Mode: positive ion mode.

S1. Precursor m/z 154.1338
55.0548 8 C4H7+ (C4H9N3 lost)
57.0454 78 C2H5N2+ (C6H11N lost)
57.0706 15 C4H9+ (C4H7N3 lost)
58.0532 4
59.0609 7 C2H7N2+ (C6H9N lost)
67.0550 6 C5H7+ (C3H9N3 lost)
69.0705 7 C5H9+ (C3H7N3 lost)
71.0610 3
72.0450 3
72.0814 4 C4H10N+ (C4H6N2 lost)
81.0703 5 C6H9+ (C2H7N3 lost)
82.0656 10 C5H8N+ (C3H8N2 lost)
86.0969 3
91.0576 5
95.0856 5 C7H11+ (CH5N3 lost)
96.0814 6 C6H10N+ (C2H6N2 lost)
97.1015 3
98.0717 51 C4H8N3+ (C4H8 lost)
99.0799 3
99.0919 3 C5H11N2+ (C3H5N lost)
107.0606 6
109.0652 3
109.1013 4
111.0806 3
113.1076 33 C6H13N2+ (C2H3N lost)
137.0713 5
140.1182 9 C7H14N3+ (CH2 lost)
154.1339 100 C8H16N3+ (precursor)
-> Tentative composition C8H16N3+. RT 0.2 min.

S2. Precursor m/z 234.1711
55.0548 9 C4H7+ (C8H13N5 lost)
57.0705 49 C4H9+ (C8H11N5 lost)
67.0549 7 C5H7+ (C7H13N5 lost)
69.0703 13 C5H9+ (C7H11N5 lost)
81.0701 10 C6H9+ (C6H11N5 lost)
83.0863 6 C6H11+ (C6H9N5 lost)
93.0707 6 C7H9+ (C5H11N5 lost)
95.0608 17 C5H7N2+ (C7H13N3 lost)
95.0854 13 C7H11+ (C5H9N5 lost)
96.0562 6 C4H6N3+ (C8H14N2 lost)
97.1015 7 C7H13+ (C5H7N5 lost)
98.0966 6 C6H12N+ (C6H8N4 lost)
107.0862 6 C8H11+ (C4H9N5 lost)
109.1009 9 C8H13+ (C4H7N5 lost)
120.0556 8 C6H6N3+ (C6H14N2 lost)
121.1008 9 C9H13+ (C3H7N5 lost)
135.1166 6
137.0822 79 C6H9N4+ (C6H11N lost)
149.1324 5
161.0822 100 C8H9N4+ (C4H11N lost)
162.0853 8
178.1086 27 C8H12N5+ (C4H8 lost)
179.0919 6
179.1077 7
193.1453 6 C10H17N4+ (C2H3N lost)
211.0266 11
227.0231 22
234.1696 16 C12H20N5+ (precursor)
-> Ion C12H20N5+, likely [M+H]+ of C12H19N5; structure open. RT 0.2 min.

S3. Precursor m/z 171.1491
55.0549 28 C4H7+ (C5H12N2O lost)
56.0502 9 C3H6N+ (C6H13NO lost)
57.0342 65 C3H5O+ (C6H14N2 lost)
57.0705 15 C4H9+ (C5H10N2O lost)
59.0611 16 C2H7N2+ (C7H12O lost)
69.0705 20 C5H9+ (C4H10N2O lost)
72.0450 100 C3H6NO+ (C6H13N lost)
73.0476 14
75.0265 8
82.0656 8 C5H8N+ (C4H11NO lost)
83.0499 7 C5H7O+ (C4H12N2 lost)
83.0860 35 C6H11+ (C3H8N2O lost)
84.0451 10 C4H6NO+ (C5H13N lost)
88.0221 15
89.0714 99 C3H9N2O+ (C6H10 lost)
91.0294 10
91.0577 8
111.0444 10
118.0656 11
128.0710 8
131.0852 13
132.0556 10
132.0652 20
132.0807 25
145.0889 8
146.0817 25
159.1046 12
171.1492 78 C9H19N2O+ (precursor)
-> Ion C9H19N2O+, likely [M+H]+ of C9H18N2O; structure open. RT 0.2 min.

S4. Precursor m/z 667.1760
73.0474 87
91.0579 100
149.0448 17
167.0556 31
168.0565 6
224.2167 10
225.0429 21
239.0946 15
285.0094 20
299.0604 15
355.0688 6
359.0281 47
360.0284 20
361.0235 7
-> Reads as siloxane background ion. RT 0.2 min.

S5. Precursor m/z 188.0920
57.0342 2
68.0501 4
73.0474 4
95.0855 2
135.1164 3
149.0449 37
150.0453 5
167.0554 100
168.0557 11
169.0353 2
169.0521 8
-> Reads as siloxane background ion. RT 0.2 min.

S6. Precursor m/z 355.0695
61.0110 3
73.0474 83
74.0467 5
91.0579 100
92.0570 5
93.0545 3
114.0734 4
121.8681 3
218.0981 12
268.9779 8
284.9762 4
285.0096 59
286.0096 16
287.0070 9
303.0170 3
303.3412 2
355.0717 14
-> Reads as siloxane background ion. RT 0.2 min.

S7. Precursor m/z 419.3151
57.0706 49 C4H9+
71.0861 100 C5H11+
85.1017 53 C6H13+
149.0232 81 C8H5O3+
150.0262 7
224.2200 11
-> Ion C26H43O4+, likely [M+H]+ of C26H42O4; structure open. Class: Benzene and substituted derivatives. RT 0.2 min.
Chance of each structure for C26H42O4 [M+H]+: 0.30 Diisononyl phthalate, CC(C)CCCCCCOC(=O)c1ccccc1C(=O)OCCCCCCC(C)C; 0.05 Bis(3,5,5-trimethylhexyl) phthalate, CC(CCOC(=O)c1ccccc1C(=O)OCCC(C)CC(C)(C)C)CC(C)(C)C; 0.03 bis(2,4-dimethylheptyl) benzene-1,2-dicarboxylate, CCCC(C)CC(C)COC(=O)c1ccccc1C(=O)OCC(C)CC(C)CCC; 0.62 other

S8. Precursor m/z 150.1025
56.0502 12 C3H6N+ (C5H6N2 lost)
57.0342 15
67.0297 81 C3H3N2+ (C5H9N lost)
67.0549 9 C5H7+ (C3H5N3 lost)
68.0268 13
68.0331 53
68.0501 19 C4H6N+ (C4H6N2 lost)
69.0704 7 C5H9+ (C3H3N3 lost)
72.0449 7
73.0289 6
73.0528 19
79.0547 6 C6H7+ (C2H5N3 lost)
81.0704 14 C6H9+ (C2H3N3 lost)
82.0531 17
86.0607 9
90.0554 79
93.0705 9 C7H9+ (CH3N3 lost)
95.0859 20 C7H11+ (CHN3 lost)
104.0712 10
107.0858 11
109.0763 69 C6H9N2+ (C2H3N lost)
109.1012 8
111.0803 6
111.0918 5 C6H11N2+ (C2HN lost)
120.0654 12
123.0798 11 C6H9N3+•
132.0656 20
150.1025 100 C8H12N3+ (precursor)
-> Tentative composition C8H12N3+. RT 0.2 min.

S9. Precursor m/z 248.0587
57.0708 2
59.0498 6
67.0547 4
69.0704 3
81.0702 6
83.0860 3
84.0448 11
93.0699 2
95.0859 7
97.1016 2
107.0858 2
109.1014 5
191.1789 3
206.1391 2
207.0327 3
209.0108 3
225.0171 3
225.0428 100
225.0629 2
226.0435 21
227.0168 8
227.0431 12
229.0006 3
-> Reads as siloxane background ion. RT 0.2 min.

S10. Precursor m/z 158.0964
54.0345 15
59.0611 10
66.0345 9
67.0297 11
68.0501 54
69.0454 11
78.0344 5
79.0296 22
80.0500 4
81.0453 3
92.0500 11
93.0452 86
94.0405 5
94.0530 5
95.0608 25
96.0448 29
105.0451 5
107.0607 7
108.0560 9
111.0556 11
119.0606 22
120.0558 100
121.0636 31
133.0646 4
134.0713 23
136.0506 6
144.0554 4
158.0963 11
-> By mass alone: 92.0500 C6H6N+, 78.0344 C5H4N+. No confident formula. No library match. RT 0.2 min.

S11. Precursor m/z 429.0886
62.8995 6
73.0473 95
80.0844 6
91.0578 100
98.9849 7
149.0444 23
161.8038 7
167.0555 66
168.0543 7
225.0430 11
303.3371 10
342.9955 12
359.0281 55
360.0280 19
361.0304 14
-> Reads as siloxane background ion. RT 0.2 min.

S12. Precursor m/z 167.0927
55.0549 6 C4H7+ (C3H4N4O lost)
57.0454 6 C2H5N2+ (C5H6N2O lost)
57.0706 9 C4H9+ (C3H2N4O lost)
67.0547 7 C5H7+ (C2H4N4O lost)
69.0705 11 C5H9+ (C2H2N4O lost)
71.0496 7 C4H7O+ (C3H4N4 lost)
72.0449 14 C3H6NO+ (C4H5N3 lost)
79.0546 9
81.0703 18
92.0498 13 C6H6N+ (CH5N3O lost)
93.0578 8
93.0700 7
95.0495 5
95.0859 11
97.0650 6
97.0764 6 C5H9N2+ (C2H2N2O lost)
98.0602 6 C5H8NO+ (C2H3N3 lost)
107.0858 10
109.0650 15
109.1014 9
111.0666 8 C4H7N4+ (C3H4O lost)
111.0919 6 C6H11N2+ (CN2O lost)
121.1010 6
123.0805 9
123.0913 5
123.1167 7
125.0823 100 C5H9N4+ (C2H2O lost)
127.1230 11
-> Ion C7H11N4O+, likely [M+H]+ of C7H10N4O; structure open. RT 0.2 min.

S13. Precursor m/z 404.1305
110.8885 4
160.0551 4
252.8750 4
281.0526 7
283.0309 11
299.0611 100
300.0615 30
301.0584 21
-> Reads as siloxane background ion. RT 0.2 min.

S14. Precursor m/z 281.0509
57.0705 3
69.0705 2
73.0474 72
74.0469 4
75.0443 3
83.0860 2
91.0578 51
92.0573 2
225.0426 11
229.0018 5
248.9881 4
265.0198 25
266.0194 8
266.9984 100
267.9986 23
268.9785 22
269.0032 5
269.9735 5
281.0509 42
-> Reads as siloxane background ion. RT 0.2 min.

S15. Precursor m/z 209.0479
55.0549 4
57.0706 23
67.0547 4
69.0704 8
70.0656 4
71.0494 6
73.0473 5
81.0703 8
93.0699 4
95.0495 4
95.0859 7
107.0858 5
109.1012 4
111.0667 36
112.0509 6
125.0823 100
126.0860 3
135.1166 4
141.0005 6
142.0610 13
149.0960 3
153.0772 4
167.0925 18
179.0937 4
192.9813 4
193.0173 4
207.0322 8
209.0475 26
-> By mass alone: 111.0667 C4H7N4+, 81.0703 C6H9+, 71.0494 C4H7O+, 69.0704 C5H9+. No confident formula. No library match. RT 0.2 min.

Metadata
Mass spectrometer: Q Exactive HF
Study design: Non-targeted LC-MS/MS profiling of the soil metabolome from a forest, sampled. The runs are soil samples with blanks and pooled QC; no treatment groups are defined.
This injection: run type: blank
Project: Tuebingen Forest Soil Meta-Metabolome
